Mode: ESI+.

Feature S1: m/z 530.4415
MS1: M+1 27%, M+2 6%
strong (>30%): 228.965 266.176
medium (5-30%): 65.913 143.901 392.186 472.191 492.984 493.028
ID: Composition C30H60NO6+; not identified further. This scan alone may not settle the call. Much of the strong signal is not assigned to this ion. RT = 800 s Energy setting: 23.

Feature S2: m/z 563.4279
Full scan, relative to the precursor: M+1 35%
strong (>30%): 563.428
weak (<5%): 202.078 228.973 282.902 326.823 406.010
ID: Composition C32H60NaO6+; not identified further. Another ion of the same compound would help confirm this. RT = 793 s Energy setting: 23.

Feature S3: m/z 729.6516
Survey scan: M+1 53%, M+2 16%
strong (>30%): 729.651 [precursor]
medium (5-30%): 361.308 [C22H42NaO2+]
weak (<5%): 202.078 369.352 [C27H45+]
ID: Tentatively the lipid CE 22:1 (C49H86O2, [M+Na]+). This scan alone may not settle the call. RT = 793 s Energy setting: 23.

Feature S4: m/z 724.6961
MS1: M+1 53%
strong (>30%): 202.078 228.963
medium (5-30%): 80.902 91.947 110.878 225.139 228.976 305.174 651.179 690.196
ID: Tentative composition C49H90NO2+. Another ion of the same compound would help confirm this. Much of the strong signal is not assigned to this ion. RT = 794 s Energy setting: 23.

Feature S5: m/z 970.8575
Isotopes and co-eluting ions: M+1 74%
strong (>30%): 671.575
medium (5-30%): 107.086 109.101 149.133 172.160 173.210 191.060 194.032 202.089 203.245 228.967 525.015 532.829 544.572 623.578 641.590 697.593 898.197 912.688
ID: No confident formula. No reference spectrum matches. RT = 799 s Energy setting: 23.

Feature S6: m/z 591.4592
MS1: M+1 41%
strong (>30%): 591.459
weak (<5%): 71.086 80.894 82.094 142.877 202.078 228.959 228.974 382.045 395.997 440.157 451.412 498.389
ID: Tentative composition C34H64NaO6+. This scan alone may not settle the call. RT = 794 s Energy setting: 23.

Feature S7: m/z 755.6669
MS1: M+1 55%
strong (>30%): 755.666 [precursor]
medium (5-30%): 387.323 [C24H44NaO2+]
weak (<5%): 102.128 202.066 228.957 228.972 369.353 [C27H45+]
ID: Tentative composition C51H88NaO2+. Another ion of the same compound would help confirm this. RT = 800 s Energy setting: 23.

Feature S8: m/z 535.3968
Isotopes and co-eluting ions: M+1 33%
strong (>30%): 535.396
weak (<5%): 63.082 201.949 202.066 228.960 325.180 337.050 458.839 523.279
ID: Tentative composition C30H56NaO6+. Another ion of the same compound would help confirm this. RT = 799 s Energy setting: 23.

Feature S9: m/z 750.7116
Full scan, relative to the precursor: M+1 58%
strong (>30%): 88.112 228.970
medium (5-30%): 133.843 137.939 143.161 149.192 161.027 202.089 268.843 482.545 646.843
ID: Tentative composition C51H92NO2+. Much of the strong signal is not assigned to this ion. RT = 799 s Energy setting: 23.

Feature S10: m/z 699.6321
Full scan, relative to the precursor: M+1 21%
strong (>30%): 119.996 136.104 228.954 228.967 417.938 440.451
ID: Composition C42H84NO6+; not identified further. The selected precursor is its M+1 isotope peak. RT = 798 s Energy setting: 23.

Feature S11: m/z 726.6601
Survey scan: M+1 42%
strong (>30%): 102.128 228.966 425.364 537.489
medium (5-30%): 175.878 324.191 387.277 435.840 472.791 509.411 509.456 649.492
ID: Tentative composition C44H88NO6+. RT = 804 s Energy setting: 23.

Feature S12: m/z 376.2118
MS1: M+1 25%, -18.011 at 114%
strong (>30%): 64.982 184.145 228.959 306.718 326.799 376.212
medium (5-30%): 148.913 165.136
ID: Tentative composition C21H30NO5+. This scan alone may not settle the call. Much of the strong signal is not assigned to this ion. RT = 797 s Energy setting: 23.

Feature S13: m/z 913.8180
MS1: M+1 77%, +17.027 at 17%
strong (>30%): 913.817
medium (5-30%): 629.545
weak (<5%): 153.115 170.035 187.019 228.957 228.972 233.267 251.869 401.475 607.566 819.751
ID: Tentative composition C57H110NaO6+. This scan alone may not settle the call. RT = 802 s Energy setting: 23.

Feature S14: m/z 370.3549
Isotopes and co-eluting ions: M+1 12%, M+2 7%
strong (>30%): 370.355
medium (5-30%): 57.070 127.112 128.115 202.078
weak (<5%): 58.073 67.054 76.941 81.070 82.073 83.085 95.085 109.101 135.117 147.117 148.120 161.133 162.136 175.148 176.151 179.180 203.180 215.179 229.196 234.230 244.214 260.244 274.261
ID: Composition C27H45+; not identified further. The selected precursor is its M+1 isotope peak. RT = 793 s Energy setting: 23.

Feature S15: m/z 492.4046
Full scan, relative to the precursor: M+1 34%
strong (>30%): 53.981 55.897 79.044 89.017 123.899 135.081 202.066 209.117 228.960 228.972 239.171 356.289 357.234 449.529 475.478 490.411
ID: Tentative composition C30H54NO4+. Much of the strong signal is not assigned to this ion. RT = 803 s Energy setting: 23.

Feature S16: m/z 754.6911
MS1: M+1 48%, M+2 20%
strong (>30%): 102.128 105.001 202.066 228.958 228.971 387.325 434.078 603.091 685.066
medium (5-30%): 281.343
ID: Tentative composition C46H92NO6+. Much of the strong signal is not assigned to this ion. RT = 804 s Energy setting: 23.

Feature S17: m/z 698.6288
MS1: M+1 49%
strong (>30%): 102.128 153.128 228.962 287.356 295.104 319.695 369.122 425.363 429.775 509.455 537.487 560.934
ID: Composition C42H84NO6+; not identified further. RT = 798 s Energy setting: 23.

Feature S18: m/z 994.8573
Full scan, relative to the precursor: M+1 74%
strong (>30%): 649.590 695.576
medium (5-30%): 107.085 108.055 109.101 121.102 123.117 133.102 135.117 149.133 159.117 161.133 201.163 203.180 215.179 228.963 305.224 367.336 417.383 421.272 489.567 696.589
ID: No confident formula. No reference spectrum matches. RT = 792 s Energy setting: 23.

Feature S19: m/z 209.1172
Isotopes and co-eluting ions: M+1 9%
strong (>30%): 135.080 [C9H11O+ (loss of C3H6O2)] 209.117 [precursor]
weak (<5%): 149.024
ID: Likely formula C12H16O3 ([M+H]+, ion C12H17O3+). RT = 801 s Energy setting: 23.

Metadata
Organism: Homo sapiens
Mass spectrometer: Thermo Orbitrap Exploris 240
Study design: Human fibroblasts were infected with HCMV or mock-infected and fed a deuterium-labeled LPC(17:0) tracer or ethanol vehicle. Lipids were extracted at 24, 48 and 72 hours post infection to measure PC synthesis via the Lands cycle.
Time: 72 hours post infection
Material: cultured fibroblast cells
Strain: HFF-hTERT fibroblasts
Treatment: HCMV infection (TB40/E-GFP)
Dataset: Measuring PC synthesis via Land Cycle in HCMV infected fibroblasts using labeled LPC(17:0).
